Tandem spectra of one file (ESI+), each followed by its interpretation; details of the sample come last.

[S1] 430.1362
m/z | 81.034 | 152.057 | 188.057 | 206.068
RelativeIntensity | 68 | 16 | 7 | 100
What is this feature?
Small ions: 81.034 C5H5O+. Candidate ion formulas, none certain: C19H28NO6S2+ 0.09. Retention time: 394 s.

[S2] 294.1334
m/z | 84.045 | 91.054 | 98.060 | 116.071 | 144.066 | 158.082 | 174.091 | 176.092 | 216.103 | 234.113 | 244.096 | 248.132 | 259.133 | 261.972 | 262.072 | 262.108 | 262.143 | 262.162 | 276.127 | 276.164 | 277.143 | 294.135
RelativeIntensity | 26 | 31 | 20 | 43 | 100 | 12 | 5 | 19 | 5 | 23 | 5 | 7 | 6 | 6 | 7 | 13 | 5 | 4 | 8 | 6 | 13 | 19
label | C4H6NO+ | C7H7+ | C5H8NO+ | C5H10NO2+ | C6H10NO3+ | C7H12NO3+ | C11H12NO+ | C7H14NO4+ | - | C13H16NO3+ loss of C2H4O2 | C14H14NO3+ loss of CH6O2 | - | - | - | - | C14H16NO4+ loss of CH4O | - | - | - | - | - | precursor
Which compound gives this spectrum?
Tentatively dimethyl 2-[(2-phenylacetyl)amino]pentanedioate, COC(=O)CCC(NC(=O)Cc1ccccc1)C(=O)OC (C15H19NO5, [M+H]+). Likely class: Carboxylic acids and derivatives. Retention time: 395 s.
Chance of each structure for C15H19NO5 [M+H]+: 0.55 dimethyl 2-[(2-phenylacetyl)amino]pentanedioate, COC(=O)CCC(NC(=O)Cc1ccccc1)C(=O)OC; 0.09 2-(3-phenylpropanoylamino)hexanedioic acid, O=C(O)CCCC(NC(=O)CCc1ccccc1)C(=O)O; 0.36 other

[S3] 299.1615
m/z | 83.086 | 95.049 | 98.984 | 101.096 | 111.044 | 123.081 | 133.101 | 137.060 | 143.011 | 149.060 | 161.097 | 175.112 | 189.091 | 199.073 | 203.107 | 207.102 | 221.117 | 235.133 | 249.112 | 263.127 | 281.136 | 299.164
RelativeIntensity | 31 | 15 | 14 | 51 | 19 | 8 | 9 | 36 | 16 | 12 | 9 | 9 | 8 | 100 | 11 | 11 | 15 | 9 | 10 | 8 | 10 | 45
label | C6H11+ | C6H7O+ | H4O4P+ | C6H13O+ | C6H7O2+ | C8H11O+ | C10H13+ | C8H9O2+ | C2H8O5P+ | C9H9O2+ | C11H13O+ | - | - | C6H16O5P+ | - | - | - | - | - | - | - | precursor
Best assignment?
[M+H]+ of C12H27O6P; probably Bis(2-butoxyethyl) hydrogen phosphate, CCCCOCCOP(=O)(O)OCCOCCCC or a near isomer. Retention time: 378 s.
Chance of each structure for C12H27O6P [M+H]+: 0.43 Bis(2-butoxyethyl) hydrogen phosphate, CCCCOCCOP(=O)(O)OCCOCCCC; 0.57 other

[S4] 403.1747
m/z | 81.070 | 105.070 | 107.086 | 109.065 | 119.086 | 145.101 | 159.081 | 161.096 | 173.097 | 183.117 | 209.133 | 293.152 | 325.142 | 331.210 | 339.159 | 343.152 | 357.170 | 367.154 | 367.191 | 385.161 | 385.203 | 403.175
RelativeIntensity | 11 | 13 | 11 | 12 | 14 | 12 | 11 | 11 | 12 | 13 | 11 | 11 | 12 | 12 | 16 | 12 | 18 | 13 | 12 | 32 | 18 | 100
label | C6H9+ | C8H9+ | C8H11+ | C7H9O+ | C9H11+ | C11H13+ | C11H11O+ | C11H13O+ | C12H13O+ | C14H15+ | C16H17+ | - | - | - | C21H23O4+ loss of CH2O2 + H2O | - | C21H25O5+ loss of CH2O2 | C22H23O5+ loss of 2 H2O | - | - | - | precursor
Identity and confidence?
Ion formula probably C22H27O7+. Retention time: 401 s.

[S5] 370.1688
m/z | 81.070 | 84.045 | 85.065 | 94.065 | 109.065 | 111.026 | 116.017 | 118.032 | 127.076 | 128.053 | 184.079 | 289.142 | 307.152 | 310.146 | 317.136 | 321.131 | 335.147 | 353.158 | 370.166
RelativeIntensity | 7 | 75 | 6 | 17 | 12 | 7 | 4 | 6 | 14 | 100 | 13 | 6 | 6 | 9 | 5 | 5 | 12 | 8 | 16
label | C6H9+ | C4H6NO+ | C5H9O+ | C6H8N+ | C7H9O+ | C6H7S+ | C4H6NOS+ | C4H8NOS+ | C7H11O2+ | C6H10NS+ | C9H14NOS+ | - | - | - | - | - | - | - | precursor
What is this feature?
C18H28NO5S+; most likely C18H27NO5S as [M+H]+. No structure assigned. Retention time: 377 s.

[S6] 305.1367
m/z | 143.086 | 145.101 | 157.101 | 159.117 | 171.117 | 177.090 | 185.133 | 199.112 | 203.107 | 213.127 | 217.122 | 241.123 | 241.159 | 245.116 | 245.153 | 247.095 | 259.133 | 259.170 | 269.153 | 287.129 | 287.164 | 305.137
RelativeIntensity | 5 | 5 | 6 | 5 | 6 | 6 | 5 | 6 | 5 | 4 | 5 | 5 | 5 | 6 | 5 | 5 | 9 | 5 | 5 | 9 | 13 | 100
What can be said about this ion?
Mass differences fit C2H4O2 to 245.116. Small ions: 171.117 C13H15+, 159.117 C12H15+, 157.101 C12H13+, 145.101 C11H13+, 143.086 C11H11+. Retention time: 397 s.

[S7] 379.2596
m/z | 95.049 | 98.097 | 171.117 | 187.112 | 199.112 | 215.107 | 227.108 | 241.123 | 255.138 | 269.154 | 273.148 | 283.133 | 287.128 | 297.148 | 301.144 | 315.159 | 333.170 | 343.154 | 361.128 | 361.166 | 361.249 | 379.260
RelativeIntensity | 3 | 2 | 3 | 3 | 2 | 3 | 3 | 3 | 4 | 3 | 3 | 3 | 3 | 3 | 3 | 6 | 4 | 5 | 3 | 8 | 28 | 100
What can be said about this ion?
Mass differences fit H2O to 361.249. Candidate ion formulas, none certain: C21H35N2O4+ 0.83. Top candidate: [M+H]+ of C21H34N2O4. If C21H35N2O4+: peaks explained: 361.249 C21H33N2O3+, 269.154 C18H21O2+, 199.112 C14H15O+, 187.112 C13H15O+, 171.117 C13H15+, 98.097 C6H12N+, 95.049 C6H7O+. Retention time: 380 s.

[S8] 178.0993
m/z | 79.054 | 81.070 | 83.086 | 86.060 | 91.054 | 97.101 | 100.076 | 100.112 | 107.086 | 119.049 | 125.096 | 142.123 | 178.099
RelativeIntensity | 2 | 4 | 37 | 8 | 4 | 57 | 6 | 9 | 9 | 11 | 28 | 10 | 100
label | C6H7+ loss of C2H10ClNO | C6H9+ loss of C2H8ClNO | C6H11+ loss of C2H6ClNO | C4H8NO+ loss of C4H9Cl | - | C7H13+ loss of CH4ClNO | C5H10NO+ loss of C3H7Cl | C6H14N+ loss of C2H3ClO | - | - | - | C8H16NO+ loss of HCl | precursor
What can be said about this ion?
Tentatively 8-chlorooctanamide, NC(=O)CCCCCCCCl (C8H16ClNO, [M+H]+). Likely class: Fatty Acyls. Retention time: 400 s.
Chance of each structure for C8H16ClNO [M+H]+: 0.64 8-chlorooctanamide, NC(=O)CCCCCCCCl; 0.36 other

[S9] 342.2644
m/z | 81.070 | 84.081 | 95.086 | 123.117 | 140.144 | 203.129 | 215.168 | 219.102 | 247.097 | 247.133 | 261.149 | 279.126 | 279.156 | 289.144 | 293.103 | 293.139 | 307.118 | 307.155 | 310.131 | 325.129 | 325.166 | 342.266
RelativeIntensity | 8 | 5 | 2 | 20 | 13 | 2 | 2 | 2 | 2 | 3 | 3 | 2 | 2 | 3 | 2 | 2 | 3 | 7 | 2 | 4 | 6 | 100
label | C6H9+ | C5H10N+ | C7H11+ | C9H15+ | C9H18N+ | C10H19O4+ | - | - | - | - | - | - | - | - | - | - | - | - | - | - | - | precursor
What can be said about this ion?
The ion is C19H36NO4+. Likely class: Fatty Acyls. This scan alone may not settle the call. Retention time: 381 s.

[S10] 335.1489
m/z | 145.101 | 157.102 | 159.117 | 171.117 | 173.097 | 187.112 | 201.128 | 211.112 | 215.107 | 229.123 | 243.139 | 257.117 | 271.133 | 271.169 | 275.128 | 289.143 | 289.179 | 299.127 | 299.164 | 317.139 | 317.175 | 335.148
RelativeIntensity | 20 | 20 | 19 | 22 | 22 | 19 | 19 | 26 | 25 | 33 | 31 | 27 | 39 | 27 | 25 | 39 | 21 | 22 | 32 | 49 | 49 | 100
label | C11H13+ | C12H13+ | C12H15+ | C13H15+ | C12H13O+ | C13H15O+ | C14H17O+ | C15H15O+ | C14H15O2+ | C15H17O2+ | C16H19O2+ loss of C2H4O4 | C16H17O3+ loss of C2H6O3 | C17H19O3+ loss of CH2O2 + H2O | - | C16H19O4+ loss of C2H4O2 | C17H21O4+ loss of CH2O2 | - | C18H19O4+ loss of 2 H2O | - | C18H21O5+ loss of H2O | - | precursor
Identity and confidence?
C18H23O6+; most likely C18H22O6 as [M+H]+. No structure assigned. Retention time: 385 s.

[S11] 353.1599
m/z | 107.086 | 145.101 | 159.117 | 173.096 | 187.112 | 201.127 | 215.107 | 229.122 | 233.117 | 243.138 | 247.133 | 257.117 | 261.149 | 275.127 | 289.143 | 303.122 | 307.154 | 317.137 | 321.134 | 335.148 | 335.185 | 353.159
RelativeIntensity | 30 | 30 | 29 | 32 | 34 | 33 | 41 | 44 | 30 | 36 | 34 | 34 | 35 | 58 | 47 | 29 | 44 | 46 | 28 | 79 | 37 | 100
label | C8H11+ | C11H13+ | C12H15+ | C12H13O+ | C13H15O+ | C14H17O+ | C14H15O2+ | C15H17O2+ | C14H17O3+ | C16H19O2+ | C15H19O3+ | C16H17O3+ loss of C2H8O4 | C16H21O3+ loss of C2H4O4 | C16H19O4+ loss of C2H6O3 | C17H21O4+ loss of CH2O2 + H2O | C17H19O5+ loss of CH6O2 | C17H23O5+ loss of CH2O2 | - | C17H21O6+ loss of CH4O | - | - | precursor
Which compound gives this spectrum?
C18H25O7+; most likely C18H24O7 as [M+H]+. No structure assigned. Retention time: 399 s.

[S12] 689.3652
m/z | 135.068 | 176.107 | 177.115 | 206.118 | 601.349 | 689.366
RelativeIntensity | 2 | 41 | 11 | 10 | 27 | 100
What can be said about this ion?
Candidate ion formulas, none certain: C36H53N2O11+ 0.26. Retention time: 384 s.

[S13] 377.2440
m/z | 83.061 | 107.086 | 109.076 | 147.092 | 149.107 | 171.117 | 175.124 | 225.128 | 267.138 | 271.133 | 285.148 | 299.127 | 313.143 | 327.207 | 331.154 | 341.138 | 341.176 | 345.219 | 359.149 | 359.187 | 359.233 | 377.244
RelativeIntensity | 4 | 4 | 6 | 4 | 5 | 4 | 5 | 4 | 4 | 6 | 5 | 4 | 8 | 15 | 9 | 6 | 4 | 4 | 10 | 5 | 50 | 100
label | C4H7N2+ | C8H11+ | C6H9N2+ | C9H11N2+ | C9H13N2+ | C13H15+ | C11H15N2+ | - | C18H19O2+ | - | C18H21O3+ loss of C3H12N2O | - | - | C20H27N2O2+ loss of CH6O2 | - | - | - | C20H29N2O3+ loss of CH4O | - | - | C21H31N2O3+ loss of H2O | precursor
Best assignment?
C21H33N2O4+; most likely C21H32N2O4 as [M+H]+. No structure assigned. Retention time: 383 s.

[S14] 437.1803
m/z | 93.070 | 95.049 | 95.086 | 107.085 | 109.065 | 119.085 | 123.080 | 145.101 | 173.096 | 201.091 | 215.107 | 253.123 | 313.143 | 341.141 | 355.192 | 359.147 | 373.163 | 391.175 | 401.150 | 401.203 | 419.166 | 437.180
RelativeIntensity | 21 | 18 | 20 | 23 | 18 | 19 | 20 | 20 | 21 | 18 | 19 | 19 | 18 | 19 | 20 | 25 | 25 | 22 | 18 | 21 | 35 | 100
label | C7H9+ | C6H7O+ | C7H11+ | C8H11+ | C7H9O+ | C9H11+ | C8H11O+ | C11H13+ | C12H13O+ | C13H13O2+ | C14H15O2+ | C17H17O2+ | C19H21O4+ | - | - | - | - | C21H27O7+ loss of CH2O2 | - | - | - | precursor
Best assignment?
Ion formula probably C22H29O9+. Retention time: 400 s.

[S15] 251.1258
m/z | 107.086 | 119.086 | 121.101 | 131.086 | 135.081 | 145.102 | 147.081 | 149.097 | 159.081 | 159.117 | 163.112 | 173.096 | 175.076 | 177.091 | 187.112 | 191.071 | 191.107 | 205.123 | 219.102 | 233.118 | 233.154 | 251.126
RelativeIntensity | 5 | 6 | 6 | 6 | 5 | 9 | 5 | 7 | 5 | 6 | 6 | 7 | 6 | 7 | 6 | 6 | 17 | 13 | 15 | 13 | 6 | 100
label | C8H11+ | C9H11+ | C9H13+ | C10H11+ | C9H11O+ | C11H13+ | C10H11O+ | C10H13O+ | C11H11O+ loss of CH9NaO3 | C12H15+ loss of H5NaO4 | C11H15O+ loss of CH5NaO3 | C12H13O+ loss of H7NaO3 | - | C11H13O2+ loss of CH7NaO2 | - | - | C12H15O2+ loss of H5NaO2 | - | - | - | - | precursor
Best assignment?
C12H20NaO4+; most likely C12H20O4 as [M+Na]+. No structure assigned. Retention time: 389 s.

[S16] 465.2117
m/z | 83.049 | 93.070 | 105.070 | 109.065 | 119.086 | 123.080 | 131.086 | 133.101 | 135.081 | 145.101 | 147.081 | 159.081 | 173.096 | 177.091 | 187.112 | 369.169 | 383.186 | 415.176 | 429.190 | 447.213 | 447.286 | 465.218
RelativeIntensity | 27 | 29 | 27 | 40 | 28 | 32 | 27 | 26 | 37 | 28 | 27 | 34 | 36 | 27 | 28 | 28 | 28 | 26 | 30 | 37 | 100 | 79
label | C5H7O+ | C7H9+ | C8H9+ | C7H9O+ | C9H11+ | C8H11O+ | C10H11+ | C10H13+ | C9H11O+ | C11H13+ | C10H11O+ | C11H11O+ | C12H13O+ | C11H13O2+ | C13H15O+ | - | C23H27O5+ loss of CH6O4 | C23H27O7+ loss of CH6O2 | C24H29O7+ loss of 2 H2O | - | - | precursor
What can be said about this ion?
Ion formula probably C24H33O9+. Retention time: 403 s.
Chance of each structure for C24H32O9 [M+H]+: 0.09 Renillafoulin A, CC(=O)OC1CCC(C)=CC2OC(=O)C(C)C2(O)C(OC(C)=O)C2C(C)(O)C(=O)C=CC12C; 0.03 CC(=O)OC1CCC(C)=CC2OC(=O)C3(C)OC23C(O)C2C3(C)OC3CC(OC(C)=O)C12C; 0.88 other

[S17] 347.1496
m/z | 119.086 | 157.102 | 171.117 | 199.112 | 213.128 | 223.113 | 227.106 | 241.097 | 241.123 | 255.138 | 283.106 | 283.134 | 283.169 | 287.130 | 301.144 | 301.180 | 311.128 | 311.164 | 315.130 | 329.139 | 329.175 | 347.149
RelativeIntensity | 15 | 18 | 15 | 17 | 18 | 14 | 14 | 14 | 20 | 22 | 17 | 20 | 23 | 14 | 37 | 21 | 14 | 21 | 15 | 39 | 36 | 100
label | C9H11+ | C12H13+ | C13H15+ | C14H15O+ | C15H17O+ | C16H15O+ | C15H15O2+ | - | C16H17O2+ | C17H19O2+ loss of C2H4O4 | - | C18H19O3+ loss of CH2O2 + H2O | - | - | C18H21O4+ loss of CH2O2 | - | C19H19O4+ loss of 2 H2O | - | - | C19H21O5+ loss of H2O | - | precursor
Which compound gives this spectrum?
C19H23O6+; most likely C19H22O6 as [M+H]+. No structure assigned. Retention time: 387 s.
Chance of each structure for C19H22O6 [M+H]+: 0.08 Gibberellic acid, C=C1CC23CC1(O)CCC2C12C=CC(O)C(C)(C(=O)O1)C2C3C(=O)O; 0.06 Ponalactone A, CC(C)C1OC(=O)C=C2C1=CC1OC(=O)C3(C)C(O)C4OC4C2(C)C13; 0.86 other

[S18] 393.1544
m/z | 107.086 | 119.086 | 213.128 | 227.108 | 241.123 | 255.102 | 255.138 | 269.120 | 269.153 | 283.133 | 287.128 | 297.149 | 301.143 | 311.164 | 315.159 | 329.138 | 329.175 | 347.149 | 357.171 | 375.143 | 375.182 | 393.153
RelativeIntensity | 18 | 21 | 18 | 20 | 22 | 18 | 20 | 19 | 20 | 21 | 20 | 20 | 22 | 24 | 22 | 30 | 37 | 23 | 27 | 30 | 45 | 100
label | C8H11+ | C9H11+ | C15H17O+ | C15H15O2+ | C16H17O2+ | C16H15O3+ | C17H19O2+ | - | C18H21O2+ | C18H19O3+ | C17H19O4+ | C19H21O3+ loss of CH4O5 | C18H21O4+ loss of C2H4O4 | - | C19H23O4+ loss of CH2O4 | C19H21O5+ loss of CH2O2 + H2O | - | C19H23O6+ loss of CH2O2 | - | C20H23O7+ loss of H2O | - | precursor
Identity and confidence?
C20H25O8+; most likely C20H24O8 as [M+H]+. No structure assigned. Retention time: 386 s.

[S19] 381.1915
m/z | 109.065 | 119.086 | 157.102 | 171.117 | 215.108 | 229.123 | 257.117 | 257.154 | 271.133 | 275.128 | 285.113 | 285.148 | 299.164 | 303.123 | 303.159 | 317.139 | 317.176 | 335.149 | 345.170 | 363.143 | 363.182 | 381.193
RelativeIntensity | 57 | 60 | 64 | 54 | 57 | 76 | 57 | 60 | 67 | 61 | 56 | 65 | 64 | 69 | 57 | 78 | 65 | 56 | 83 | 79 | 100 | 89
label | C7H9O+ | C9H11+ | C12H13+ | C13H15+ | C14H15O2+ | C15H17O2+ | - | C17H21O2+ | C17H19O3+ | C16H19O4+ | C17H17O4+ loss of C3H12O3 | C18H21O3+ loss of C2H8O4 | C19H23O3+ loss of CH6O4 | C17H19O5+ loss of C3H10O2 | C18H23O4+ loss of C2H6O3 | C18H21O5+ loss of C2H8O2 | C19H25O4+ loss of CH2O2 + H2O | C18H23O6+ loss of C2H6O | C20H25O5+ loss of 2 H2O | - | C20H27O6+ loss of H2O | precursor
What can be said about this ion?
C20H29O7+; most likely C20H28O7 as [M+H]+. No structure assigned. Retention time: 389 s.

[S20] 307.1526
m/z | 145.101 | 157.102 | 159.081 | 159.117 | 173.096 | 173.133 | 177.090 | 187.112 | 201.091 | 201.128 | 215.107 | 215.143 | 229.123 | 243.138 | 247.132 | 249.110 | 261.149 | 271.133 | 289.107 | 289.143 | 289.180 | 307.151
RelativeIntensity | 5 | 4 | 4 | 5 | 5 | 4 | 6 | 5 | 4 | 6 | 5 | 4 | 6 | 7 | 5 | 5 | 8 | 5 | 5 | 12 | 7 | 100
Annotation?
Mass differences fit H2O to 289.143, 2 H2O to 271.133, C2H4O2 to 247.132. Small ions: 173.133 C13H17+, 159.117 C12H15+, 157.102 C12H13+, 145.101 C11H13+. Retention time: 382 s.

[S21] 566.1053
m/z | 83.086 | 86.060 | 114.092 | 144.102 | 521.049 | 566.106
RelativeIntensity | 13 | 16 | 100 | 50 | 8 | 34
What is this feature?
Small ions: 144.102 C7H14NO2+, 114.092 C6H12NO+, 86.060 C4H8NO+, 83.086 C6H11+. Retention time: 385 s.

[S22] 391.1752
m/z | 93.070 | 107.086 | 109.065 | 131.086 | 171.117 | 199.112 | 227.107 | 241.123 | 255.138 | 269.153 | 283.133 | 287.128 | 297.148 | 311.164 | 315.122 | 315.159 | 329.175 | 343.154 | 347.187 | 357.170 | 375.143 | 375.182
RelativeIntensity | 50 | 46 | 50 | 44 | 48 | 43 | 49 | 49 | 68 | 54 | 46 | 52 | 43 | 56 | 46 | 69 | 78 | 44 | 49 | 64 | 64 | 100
label | C7H9+ | C8H11+ | C7H9O+ | C10H11+ | C13H15+ | C14H15O+ | C15H15O2+ | C16H17O2+ | C17H19O2+ | C18H21O2+ | C18H19O3+ | C17H19O4+ | C19H21O3+ loss of C2H6O4 | C20H23O3+ loss of CH4O4 | C18H19O5+ loss of C3H8O2 | C19H23O4+ loss of C2H4O3 | C20H25O4+ loss of CH2O3 | C20H23O5+ loss of CH4O2 | C20H27O5+ loss of CO2 | - | C20H23O7+ loss of CH4 | -
Best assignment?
Ion formula probably C21H27O7+. Retention time: 408 s.

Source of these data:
Source given for the study: environmental samples
Mass spectrometer: Q-Exactive
Preparation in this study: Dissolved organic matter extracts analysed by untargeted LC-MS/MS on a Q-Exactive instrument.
Method: Q-Exactive LC-MS/MS
Material: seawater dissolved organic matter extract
Data set: DOM Scripps Pier - 02162016
Repository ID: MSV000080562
